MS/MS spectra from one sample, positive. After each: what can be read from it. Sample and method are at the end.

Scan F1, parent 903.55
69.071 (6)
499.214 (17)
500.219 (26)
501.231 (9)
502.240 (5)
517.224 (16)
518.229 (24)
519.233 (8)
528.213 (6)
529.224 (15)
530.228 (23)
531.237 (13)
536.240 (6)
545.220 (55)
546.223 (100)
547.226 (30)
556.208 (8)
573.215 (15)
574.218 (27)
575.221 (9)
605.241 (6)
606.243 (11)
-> Best ion formula, uncertain: C55H73N4O7+. What was isolated is the M+2 isotope of that ion. Retention time: 11.0 min.

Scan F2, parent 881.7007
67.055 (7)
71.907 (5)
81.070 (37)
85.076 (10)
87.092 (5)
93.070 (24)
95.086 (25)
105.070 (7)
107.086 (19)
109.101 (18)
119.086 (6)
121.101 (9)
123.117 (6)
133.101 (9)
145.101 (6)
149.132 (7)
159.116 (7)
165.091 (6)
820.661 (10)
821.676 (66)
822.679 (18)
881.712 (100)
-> By mass alone: 149.132 C11H17+, 145.101 C11H13+, 123.117 C9H15+, 119.086 C9H11+, 109.101 C8H13+, 107.086 C8H11+, 105.070 C8H9+, 95.086 C7H11+, 93.070 C7H9+, 87.092 C4H11N2+, 85.076 C4H9N2+, 81.070 C6H9+, 67.055 C5H7+. Retention time: 10.9 min.

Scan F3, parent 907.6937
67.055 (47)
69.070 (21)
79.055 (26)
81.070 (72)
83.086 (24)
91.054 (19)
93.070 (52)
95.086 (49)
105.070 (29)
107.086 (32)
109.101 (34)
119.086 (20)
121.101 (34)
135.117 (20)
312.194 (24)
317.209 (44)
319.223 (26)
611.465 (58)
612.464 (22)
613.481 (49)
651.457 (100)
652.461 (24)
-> By mass alone: 119.086 C9H11+, 109.101 C8H13+, 107.086 C8H11+, 105.070 C8H9+, 95.086 C7H11+, 93.070 C7H9+, 91.054 C7H7+, 83.086 C6H11+, 81.070 C6H9+, 79.055 C6H7+, 69.070 C5H9+, 67.055 C5H7+. Retention time: 10.9 min.

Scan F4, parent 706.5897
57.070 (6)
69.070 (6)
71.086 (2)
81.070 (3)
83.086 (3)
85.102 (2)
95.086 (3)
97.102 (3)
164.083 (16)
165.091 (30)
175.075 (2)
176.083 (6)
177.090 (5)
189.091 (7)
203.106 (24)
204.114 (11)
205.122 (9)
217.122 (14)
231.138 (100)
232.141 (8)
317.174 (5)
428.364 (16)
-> By mass alone: 69.070 C5H9+, 57.070 C4H9+. Retention time: 10.9 min.

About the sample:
Species: Euphorbiaceae
Mass spectrometer: Q-Exactive Plus
Preparation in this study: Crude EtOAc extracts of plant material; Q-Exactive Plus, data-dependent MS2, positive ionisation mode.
Material: plant crude extract
Method: Q-Exactive Plus, ddMS2, positive mode
Extract: ethyl acetate
Setting: New Caledonia
Title: New Caledonian Euphorbiaceae part1
